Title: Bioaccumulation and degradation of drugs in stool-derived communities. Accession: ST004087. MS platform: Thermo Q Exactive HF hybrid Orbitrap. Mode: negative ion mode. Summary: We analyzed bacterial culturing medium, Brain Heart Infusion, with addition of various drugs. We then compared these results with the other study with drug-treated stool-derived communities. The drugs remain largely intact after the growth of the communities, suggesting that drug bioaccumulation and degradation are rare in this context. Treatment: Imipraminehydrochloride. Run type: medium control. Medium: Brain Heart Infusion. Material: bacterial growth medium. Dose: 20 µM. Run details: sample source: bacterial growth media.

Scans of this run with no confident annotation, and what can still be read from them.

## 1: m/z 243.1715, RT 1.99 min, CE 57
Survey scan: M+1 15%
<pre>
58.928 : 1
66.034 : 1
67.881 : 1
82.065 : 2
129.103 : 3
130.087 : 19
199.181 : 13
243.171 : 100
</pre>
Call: Precursor loses CO2 to 199.181. Fragments: 199.181 C11H23N2O-, 130.087 C6H12NO2-. Likely formula C12H24N2O3 ([M-H]-, ion C12H23N2O3-). Likely class: Carboxylic acids and derivatives. Confidence 0.99.
Structure candidates for C12H24N2O3 [M-H]-, most likely first: Leucylleucine, CC(C)CC(N)C(=O)NC(CC(C)C)C(=O)O (30%); H-Leu-Ile-OH, CCC(C)C(NC(=O)C(N)CC(C)C)C(=O)O (13%); H-Ile-Leu-OH, CCC(C)C(N)C(=O)NC(CC(C)C)C(=O)O (5%); Isoleucylisoleucine, CCC(C)C(N)C(=O)NC(C(=O)O)C(C)CC (4%); not listed (48%)

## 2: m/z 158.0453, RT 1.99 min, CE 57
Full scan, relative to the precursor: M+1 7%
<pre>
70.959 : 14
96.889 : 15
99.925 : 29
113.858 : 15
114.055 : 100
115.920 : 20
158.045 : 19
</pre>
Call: Precursor loses CO2 to 114.055. Likely formula C6H9NO4 ([M-H]-, ion C6H8NO4-). Confidence 0.78.

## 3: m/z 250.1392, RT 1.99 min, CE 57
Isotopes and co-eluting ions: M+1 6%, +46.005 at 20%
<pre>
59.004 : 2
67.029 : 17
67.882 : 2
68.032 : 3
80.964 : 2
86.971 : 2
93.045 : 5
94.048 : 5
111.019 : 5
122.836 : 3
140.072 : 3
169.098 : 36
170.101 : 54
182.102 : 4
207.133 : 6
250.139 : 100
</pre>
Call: Precursor loses HNCO to 207.133. Ion formula probably C12H17N4O2-. The selected precursor is its M+1 isotope peak.

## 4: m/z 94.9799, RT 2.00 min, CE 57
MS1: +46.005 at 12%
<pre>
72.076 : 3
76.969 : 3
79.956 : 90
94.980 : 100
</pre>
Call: Likely formula CH4O3S ([M-H]-, ion CH3O3S-). Confidence 0.90.
Structure candidates for CH4O3S [M-H]-, most likely first: Methanesulfonic acid, CS(=O)(=O)O (24%); methanesulfinoperoxoic acid, CS(=O)OO (6%); not listed (70%)

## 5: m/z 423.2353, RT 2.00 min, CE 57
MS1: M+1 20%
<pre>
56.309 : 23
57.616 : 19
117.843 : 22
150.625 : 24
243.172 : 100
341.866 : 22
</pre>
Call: Precursor loses C6H12O6 to 243.172. Ion formula probably C18H35N2O9-. Another ion of the same compound would help confirm this. Some main peaks are unassigned, so the spectrum may be mixed.

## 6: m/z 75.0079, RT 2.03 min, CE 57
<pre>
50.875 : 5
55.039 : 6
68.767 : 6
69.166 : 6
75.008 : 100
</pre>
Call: The ion is C2H3O3-. This scan alone may not settle the call.

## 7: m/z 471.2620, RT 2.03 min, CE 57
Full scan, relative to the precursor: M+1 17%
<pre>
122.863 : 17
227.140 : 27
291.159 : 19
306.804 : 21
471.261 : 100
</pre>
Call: Ion formula probably C25H35N4O5-. Another ion of the same compound would help confirm this. Confidence 0.57.

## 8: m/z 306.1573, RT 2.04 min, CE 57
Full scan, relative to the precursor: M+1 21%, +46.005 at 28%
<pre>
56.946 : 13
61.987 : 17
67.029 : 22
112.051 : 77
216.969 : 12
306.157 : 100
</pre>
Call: Unknown.

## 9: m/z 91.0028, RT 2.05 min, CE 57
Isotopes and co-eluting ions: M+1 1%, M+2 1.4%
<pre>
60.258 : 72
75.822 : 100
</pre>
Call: Reads as inorganic or metal-containing ion. This scan alone may not settle the call. Confidence 0.78.

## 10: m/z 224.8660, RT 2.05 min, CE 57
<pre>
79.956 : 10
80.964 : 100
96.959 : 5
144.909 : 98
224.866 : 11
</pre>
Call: Reads as inorganic or metal-containing ion. Confidence 0.80.

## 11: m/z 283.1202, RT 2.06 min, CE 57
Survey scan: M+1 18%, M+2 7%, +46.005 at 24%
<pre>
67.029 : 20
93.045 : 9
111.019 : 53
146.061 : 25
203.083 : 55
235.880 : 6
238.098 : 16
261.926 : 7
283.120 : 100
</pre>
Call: Precursor loses CH3NO to 238.098. Fragments: 238.098 C14H12N3O-, 203.083 C11H11N2O2-, 146.061 C9H8NO-, 111.019 C4H3N2O2-, 93.045 C5H5N2-, 67.029 C3H3N2-. [M-H]- of C15H16N4O2; probably CYCLO(-HIS-PHE), O=C1NC(Cc2cnc[nH]2)C(=O)NC1Cc1ccccc1 or a near isomer. Likely class: Carboxylic acids and derivatives. Confidence 0.73.
Structure candidates for C15H16N4O2 [M-H]-, most likely first: CYCLO(-HIS-PHE), O=C1NC(Cc2cnc[nH]2)C(=O)NC1Cc1ccccc1 (73%); not listed (27%)

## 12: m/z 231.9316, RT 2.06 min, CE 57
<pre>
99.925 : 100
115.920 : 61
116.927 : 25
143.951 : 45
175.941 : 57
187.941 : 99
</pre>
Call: Reads as inorganic or metal-containing ion. Confidence 0.80.

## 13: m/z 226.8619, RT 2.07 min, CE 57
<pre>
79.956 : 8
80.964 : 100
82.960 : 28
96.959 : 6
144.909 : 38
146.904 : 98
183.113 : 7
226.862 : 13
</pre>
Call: Reads as inorganic or metal-containing ion. Confidence 0.80. The spectrum may be mixed.

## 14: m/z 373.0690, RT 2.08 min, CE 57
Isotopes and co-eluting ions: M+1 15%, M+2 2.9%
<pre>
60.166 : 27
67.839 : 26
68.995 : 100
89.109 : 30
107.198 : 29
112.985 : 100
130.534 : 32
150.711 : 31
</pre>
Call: Tentatively PyroGlu-Met, CSCCC(NC(=O)C1CCC(=O)N1)C(=O)O or a related isomer (C10H16N2O4S, [M+CF3COO]-). Likely class: Carboxylic acids and derivatives. Another ion of the same compound would help confirm this. Confidence 0.66.

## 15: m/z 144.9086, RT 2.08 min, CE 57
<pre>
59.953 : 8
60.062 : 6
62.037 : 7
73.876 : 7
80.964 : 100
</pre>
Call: Reads as inorganic or metal-containing ion. Confidence 0.65.

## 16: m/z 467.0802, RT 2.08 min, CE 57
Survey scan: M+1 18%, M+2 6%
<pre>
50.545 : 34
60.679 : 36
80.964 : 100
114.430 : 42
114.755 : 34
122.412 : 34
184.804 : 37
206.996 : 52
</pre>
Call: Reads as inorganic or metal-containing ion. This scan alone may not settle the call. Confidence 0.78.

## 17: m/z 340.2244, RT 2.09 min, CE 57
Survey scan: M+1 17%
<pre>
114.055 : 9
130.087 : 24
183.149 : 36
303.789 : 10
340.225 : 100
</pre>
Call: Main product ions: 183.149 C10H19N2O-, 130.087 C6H12NO2-. Tentatively diprotin A, CCC(C)C(N)C(=O)N1CCCC1C(=O)NC(C(=O)O)C(C)CC or a related isomer (C17H31N3O4, [M-H]-). Confidence 0.60.
Structure candidates for C17H31N3O4 [M-H]-, most likely first: diprotin A, CCC(C)C(N)C(=O)N1CCCC1C(=O)NC(C(=O)O)C(C)CC (60%); not listed (40%)

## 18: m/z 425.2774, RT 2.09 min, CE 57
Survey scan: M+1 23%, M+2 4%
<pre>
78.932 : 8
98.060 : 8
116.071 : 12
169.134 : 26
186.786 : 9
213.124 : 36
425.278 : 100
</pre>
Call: Main product ions: 213.124 C10H17N2O3-, 169.134 C9H17N2O-. Likely formula C21H38N4O5 ([M-H]-, ion C21H37N4O5-). Confidence 0.83.
Structure candidates for C21H38N4O5 [M-H]-, most likely first: CC(C)CC(NC(=O)C(N)C(C)C)C(=O)N1CCCC1C(=O)NC(C(=O)O)C(C)C (11%); CCC(C)C(NC(=O)C(N)C(C)C)C(=O)N1CCCC1C(=O)NC(C(=O)O)C(C)C (in silico) (5%); CC(C)CC(N)C(=O)NC(C(=O)N1CCCC1C(=O)NC(C(=O)O)C(C)C)C(C)C (in silico) (4%); CCC(C)C(N)C(=O)NC(C(=O)N1CCCC1C(=O)NC(C(=O)O)C(C)C)C(C)C (in silico) (3%); not listed (77%)

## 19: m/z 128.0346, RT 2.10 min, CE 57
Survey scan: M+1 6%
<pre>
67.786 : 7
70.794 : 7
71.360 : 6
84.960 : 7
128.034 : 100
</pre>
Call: The ion is C5H6NO3-. This scan alone may not settle the call.

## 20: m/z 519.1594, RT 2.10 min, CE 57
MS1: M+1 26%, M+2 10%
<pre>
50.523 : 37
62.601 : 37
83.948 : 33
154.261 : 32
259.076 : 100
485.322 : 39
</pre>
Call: The ion is C20H31N4O8S2-. Another ion of the same compound would help confirm this. Some main peaks are unassigned, so the spectrum may be mixed.

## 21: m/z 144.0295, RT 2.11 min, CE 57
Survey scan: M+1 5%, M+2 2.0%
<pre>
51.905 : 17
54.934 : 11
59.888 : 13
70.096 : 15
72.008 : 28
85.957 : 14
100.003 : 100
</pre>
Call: Likely formula C5H7NO4 ([M-H]-, ion C5H6NO4-). This scan alone may not settle the call. Confidence 0.80.

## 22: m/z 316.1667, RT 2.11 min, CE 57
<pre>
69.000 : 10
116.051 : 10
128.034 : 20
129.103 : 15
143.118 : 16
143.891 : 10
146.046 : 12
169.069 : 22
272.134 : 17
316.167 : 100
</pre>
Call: Fragments: 143.118 C7H15N2O-, 129.103 C6H13N2O-, 128.034 C5H6NO3-, 116.051 C8H6N-. Ion formula probably C17H22N3O3-. The spectrum may be mixed.

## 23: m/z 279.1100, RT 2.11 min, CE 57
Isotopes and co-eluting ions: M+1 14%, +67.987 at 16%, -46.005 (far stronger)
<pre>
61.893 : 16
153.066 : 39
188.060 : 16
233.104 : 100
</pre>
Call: Precursor loses CH2O2 to 233.104. Main product ions: 233.104 C11H13N4O2-, 153.066 C7H9N2O2-. Ion formula probably C12H15N4O4-. Confidence 0.54.

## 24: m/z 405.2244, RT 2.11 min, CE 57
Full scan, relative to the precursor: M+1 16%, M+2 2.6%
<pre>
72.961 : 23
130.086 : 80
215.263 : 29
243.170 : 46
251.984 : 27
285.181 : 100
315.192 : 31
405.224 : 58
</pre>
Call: Precursor loses C6H10O5 to 243.170. Assigned ions: 285.181 C14H25N2O4-, 243.170 C12H23N2O3-, 130.086 C6H12NO2-. Likely formula C18H34N2O8 ([M-H]-, ion C18H33N2O8-). Confidence 0.80.

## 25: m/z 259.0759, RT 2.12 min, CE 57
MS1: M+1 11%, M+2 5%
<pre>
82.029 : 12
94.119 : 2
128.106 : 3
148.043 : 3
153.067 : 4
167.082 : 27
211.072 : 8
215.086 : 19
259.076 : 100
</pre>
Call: Precursor loses CO2 to 215.086, CH4S to 211.072. Main product ions: 215.086 C9H15N2O2S-, 211.072 C9H11N2O4-, 167.082 C8H11N2O2-, 82.029 C4H4NO-. [M-H]- of C10H16N2O4S; probably PyroGlu-Met, CSCCC(NC(=O)C1CCC(=O)N1)C(=O)O or a near isomer. Likely class: Carboxylic acids and derivatives. Confidence 0.71.
Structure candidates for C10H16N2O4S [M-H]-, most likely first: PyroGlu-Met, CSCCC(NC(=O)C1CCC(=O)N1)C(=O)O (71%); not listed (29%)
